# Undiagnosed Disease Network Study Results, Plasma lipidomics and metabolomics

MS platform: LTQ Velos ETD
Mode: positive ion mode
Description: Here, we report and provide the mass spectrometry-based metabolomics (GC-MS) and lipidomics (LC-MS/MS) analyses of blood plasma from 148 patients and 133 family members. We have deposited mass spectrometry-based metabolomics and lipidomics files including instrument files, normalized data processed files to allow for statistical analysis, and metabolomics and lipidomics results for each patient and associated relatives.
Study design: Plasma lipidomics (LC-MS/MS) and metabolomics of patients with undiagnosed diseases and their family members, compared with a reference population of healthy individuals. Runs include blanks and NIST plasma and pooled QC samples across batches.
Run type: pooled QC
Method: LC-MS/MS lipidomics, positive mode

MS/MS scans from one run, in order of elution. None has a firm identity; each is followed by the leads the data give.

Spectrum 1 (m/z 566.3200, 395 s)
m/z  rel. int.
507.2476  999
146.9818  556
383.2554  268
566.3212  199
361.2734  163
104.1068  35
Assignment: Probably LPC 20:4, C28H50NO7P, as [M+Na]+. Confidence 0.85.
Peak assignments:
566.3212: C28H50NNaO7P+ precursor
507.2476: C25H41NaO7P+ loss of C3H9N
361.2734: C23H37O3+
146.9818: C2H5NaO4P+

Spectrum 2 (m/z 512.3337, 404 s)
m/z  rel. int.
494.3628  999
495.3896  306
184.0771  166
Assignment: Best ion formula, uncertain: C24H51NO8P+. Some main peaks are unassigned, so the spectrum may be mixed.

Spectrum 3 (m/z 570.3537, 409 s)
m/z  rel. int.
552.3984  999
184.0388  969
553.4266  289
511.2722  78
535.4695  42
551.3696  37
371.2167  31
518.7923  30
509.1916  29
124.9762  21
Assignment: The ion is C30H53NO7P+. A better scan would help confirm this. Some main peaks are unassigned, so the spectrum may be mixed.

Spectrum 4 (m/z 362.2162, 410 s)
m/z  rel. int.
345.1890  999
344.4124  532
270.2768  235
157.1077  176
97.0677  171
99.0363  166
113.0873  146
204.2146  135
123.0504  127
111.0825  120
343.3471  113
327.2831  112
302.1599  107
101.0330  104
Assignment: The ion is C17H32NO7+. A better scan would help confirm this.

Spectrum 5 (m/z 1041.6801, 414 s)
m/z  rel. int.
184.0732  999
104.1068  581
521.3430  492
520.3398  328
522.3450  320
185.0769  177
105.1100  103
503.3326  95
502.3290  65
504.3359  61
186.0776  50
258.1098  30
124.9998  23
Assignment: Best ion formula, uncertain: C52H101N2O14P2+. The selected precursor is its M+2 isotope peak. Confidence 0.67.

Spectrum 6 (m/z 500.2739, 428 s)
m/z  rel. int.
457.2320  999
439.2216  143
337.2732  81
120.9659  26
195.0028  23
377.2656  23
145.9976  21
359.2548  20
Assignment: Tentatively the lipid LPE 18:2 (C23H44NO7P, [M+Na]+). Confidence 0.53.
Peak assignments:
457.2320: C21H39NaO7P+ loss of C2H5N
439.2216: C21H37NaO6P+ loss of C2H7NO
337.2732: C21H37O3+

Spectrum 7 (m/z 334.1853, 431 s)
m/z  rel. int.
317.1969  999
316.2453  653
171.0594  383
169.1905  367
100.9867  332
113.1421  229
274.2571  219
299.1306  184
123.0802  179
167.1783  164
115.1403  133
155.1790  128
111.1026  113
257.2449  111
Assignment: Best ion formula, uncertain: C15H28NO7+. A better scan would help confirm this.

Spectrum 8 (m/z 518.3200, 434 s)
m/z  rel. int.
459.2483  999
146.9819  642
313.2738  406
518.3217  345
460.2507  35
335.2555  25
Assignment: Tentatively the lipid LPC 16:0 (C24H50NO7P, [M+Na]+). Confidence 0.64.
Peak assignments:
518.3217: C24H50NNaO7P+ precursor
459.2483: C21H41NaO7P+ loss of C3H9N
313.2738: C19H37O3+
146.9819: C2H5NaO4P+

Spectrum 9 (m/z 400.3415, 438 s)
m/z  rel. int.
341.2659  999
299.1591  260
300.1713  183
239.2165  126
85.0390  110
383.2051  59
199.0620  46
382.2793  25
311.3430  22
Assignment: The ion is C23H46NO4+.

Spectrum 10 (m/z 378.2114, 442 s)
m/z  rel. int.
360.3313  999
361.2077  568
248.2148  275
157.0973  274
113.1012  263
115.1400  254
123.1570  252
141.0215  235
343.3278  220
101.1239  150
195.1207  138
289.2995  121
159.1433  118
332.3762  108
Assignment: By mass alone: 157.0973 C7H13N2O2+.

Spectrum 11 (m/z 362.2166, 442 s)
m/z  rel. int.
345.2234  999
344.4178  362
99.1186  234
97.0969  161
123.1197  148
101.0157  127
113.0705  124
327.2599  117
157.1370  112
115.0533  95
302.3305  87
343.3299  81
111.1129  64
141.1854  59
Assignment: The ion is C17H32NO7+. A better scan would help confirm this. Some main peaks are unassigned, so the spectrum may be mixed.

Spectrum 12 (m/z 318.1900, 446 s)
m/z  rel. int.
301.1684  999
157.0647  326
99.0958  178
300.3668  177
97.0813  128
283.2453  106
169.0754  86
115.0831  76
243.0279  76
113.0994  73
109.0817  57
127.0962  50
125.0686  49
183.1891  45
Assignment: The ion is C15H28NO6+. A better scan would help confirm this. Some main peaks are unassigned, so the spectrum may be mixed.

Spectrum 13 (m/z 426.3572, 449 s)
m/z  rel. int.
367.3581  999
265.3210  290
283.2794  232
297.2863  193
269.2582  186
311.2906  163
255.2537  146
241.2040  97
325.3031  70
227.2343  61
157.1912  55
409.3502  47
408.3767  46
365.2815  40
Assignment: Best ion formula, uncertain: C25H48NO4+. A better scan would help confirm this.

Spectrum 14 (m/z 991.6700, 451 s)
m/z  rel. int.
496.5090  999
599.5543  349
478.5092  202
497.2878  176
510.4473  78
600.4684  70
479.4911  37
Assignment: The ion is C48H101N2O14P2+. A better scan would help confirm this. Confidence 0.96.
Peak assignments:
496.5090: C32H66NO2+

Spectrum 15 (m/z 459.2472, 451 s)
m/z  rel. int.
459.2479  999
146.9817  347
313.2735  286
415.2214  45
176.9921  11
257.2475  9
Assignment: Tentatively C=COP(=O)(O)OCC(O)COC(=O)CCCCCCCCCCCCCCC or a related isomer (C21H41O7P, [M+Na]+). Likely class: Glycerophospholipids. Confidence 0.51.
Candidates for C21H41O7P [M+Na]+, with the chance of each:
0.25 C=COP(=O)(O)OCC(O)COC(=O)CCCCCCCCCCCCCCC
0.10 CCCCCCCCCCCCCCCC(=O)OCC(O)COP1(=O)OCCO1 (in silico)
0.65 something else
Peak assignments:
459.2479: C21H41NaO7P+ precursor
415.2214: C19H37NaO6P+ loss of C2H4O
313.2735: C19H37O3+
146.9817: C2H5NaO4P+

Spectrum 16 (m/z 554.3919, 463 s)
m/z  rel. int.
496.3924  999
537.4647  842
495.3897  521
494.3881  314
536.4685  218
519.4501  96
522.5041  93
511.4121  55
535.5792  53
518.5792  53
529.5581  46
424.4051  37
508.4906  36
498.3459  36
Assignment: Best ion formula, uncertain: C26H57N3O7P+. A better scan would help confirm this.

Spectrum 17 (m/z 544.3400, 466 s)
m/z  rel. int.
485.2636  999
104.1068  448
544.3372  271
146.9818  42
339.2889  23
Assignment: Probably LPC 20:4, C28H50NO7P, as [M+H]+. A better scan would help confirm this. Confidence 0.72.
Peak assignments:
544.3372: C28H51NO7P+ precursor
485.2636: C25H42O7P+ loss of C3H9N
104.1068: C5H14NO+

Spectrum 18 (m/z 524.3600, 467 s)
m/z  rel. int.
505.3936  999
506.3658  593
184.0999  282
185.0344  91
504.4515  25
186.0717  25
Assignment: Best ion formula, uncertain: C26H53NO7P+. The selected precursor is its M+2 isotope peak.

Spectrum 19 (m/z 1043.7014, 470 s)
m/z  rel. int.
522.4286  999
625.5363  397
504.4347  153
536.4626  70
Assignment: The ion is C52H105N2O14P2+. A better scan would help confirm this. Some main peaks are unassigned, so the spectrum may be mixed.

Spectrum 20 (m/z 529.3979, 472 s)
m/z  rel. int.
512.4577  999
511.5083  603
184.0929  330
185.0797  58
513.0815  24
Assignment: Best ion formula, uncertain: C32H53N2O4+. A better scan would help confirm this. Some main peaks are unassigned, so the spectrum may be mixed.

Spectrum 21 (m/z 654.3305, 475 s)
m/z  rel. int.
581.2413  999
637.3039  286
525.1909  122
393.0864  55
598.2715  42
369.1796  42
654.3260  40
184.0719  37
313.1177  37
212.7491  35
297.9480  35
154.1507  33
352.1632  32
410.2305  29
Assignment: Best ion formula, uncertain: C33H54NO8P2+. Confidence 0.58.
Candidates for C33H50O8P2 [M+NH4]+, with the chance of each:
0.33 CC(C)(C)c1ccc(OP2(=O)OCC3(CO2)COP(=O)(Oc2ccc(C(C)(C)C)cc2C(C)(C)C)OC3)c(C(C)(C)C)c1
0.67 something else
Peak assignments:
654.3260: C33H54NO8P2+ precursor
637.3039: C33H51O8P2+ loss of NH3
581.2413: C29H43O8P2+ loss of C4H11N
393.0864: C15H23O8P2+

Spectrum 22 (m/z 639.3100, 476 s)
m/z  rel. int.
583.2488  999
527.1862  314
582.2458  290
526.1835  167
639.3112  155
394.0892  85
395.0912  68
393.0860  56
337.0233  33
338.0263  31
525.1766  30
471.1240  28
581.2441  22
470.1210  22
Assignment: Candidate ion formulas, none certain: C31H47N2O12+ (score 0.08, explains 66%). Neutral losses: C4H8 to 583.2488.

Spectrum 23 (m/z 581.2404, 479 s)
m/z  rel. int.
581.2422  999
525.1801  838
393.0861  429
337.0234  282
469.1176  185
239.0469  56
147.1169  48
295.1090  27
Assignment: Candidate ion formulas, none certain: C23H42NaO15+ (score 0.42, explains 97%). Neutral losses: C4H8 to 525.1801. By mass alone: 147.1169 C11H15+.

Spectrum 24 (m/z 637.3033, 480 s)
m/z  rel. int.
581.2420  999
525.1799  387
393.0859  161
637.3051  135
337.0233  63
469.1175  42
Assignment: Best ion formula, uncertain: C33H51O8P2+. Another ion of the same compound would help confirm this. Confidence 0.71.
Peak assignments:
637.3051: C33H51O8P2+ precursor
581.2420: C29H43O8P2+ loss of C4H8
525.1799: C25H35O8P2+
469.1175: C21H27O8P2+
393.0859: C15H23O8P2+
337.0233: C11H15O8P2+

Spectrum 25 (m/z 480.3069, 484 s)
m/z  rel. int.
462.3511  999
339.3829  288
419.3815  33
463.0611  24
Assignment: Best ion formula, uncertain: C23H47NO7P+. Some main peaks are unassigned, so the spectrum may be mixed.

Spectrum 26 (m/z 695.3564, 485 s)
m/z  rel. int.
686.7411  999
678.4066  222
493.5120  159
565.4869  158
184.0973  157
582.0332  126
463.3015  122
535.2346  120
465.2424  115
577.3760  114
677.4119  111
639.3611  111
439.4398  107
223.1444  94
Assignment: Best ion formula, uncertain: C35H57N2O8P2+. Another ion of the same compound would help confirm this. Some main peaks are unassigned, so the spectrum may be mixed.

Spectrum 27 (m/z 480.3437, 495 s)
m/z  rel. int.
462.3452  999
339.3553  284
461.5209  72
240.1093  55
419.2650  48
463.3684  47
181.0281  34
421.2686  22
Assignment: The ion is C24H51NO6P+. A better scan would help confirm this.

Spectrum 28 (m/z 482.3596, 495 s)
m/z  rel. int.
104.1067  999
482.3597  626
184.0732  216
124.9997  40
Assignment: Probably LPC O-16:0, C24H52NO6P, as [M+H]+. Confidence 0.84.
Peak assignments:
482.3597: C24H53NO6P+ precursor
184.0732: C5H15NO4P+
104.1067: C5H14NO+

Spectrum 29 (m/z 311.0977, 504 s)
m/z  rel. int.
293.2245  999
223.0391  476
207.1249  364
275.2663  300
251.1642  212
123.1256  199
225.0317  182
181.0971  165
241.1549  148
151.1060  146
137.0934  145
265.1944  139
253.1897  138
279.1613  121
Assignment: Likely siloxane background ion. A better scan would help confirm this. Confidence 0.93.
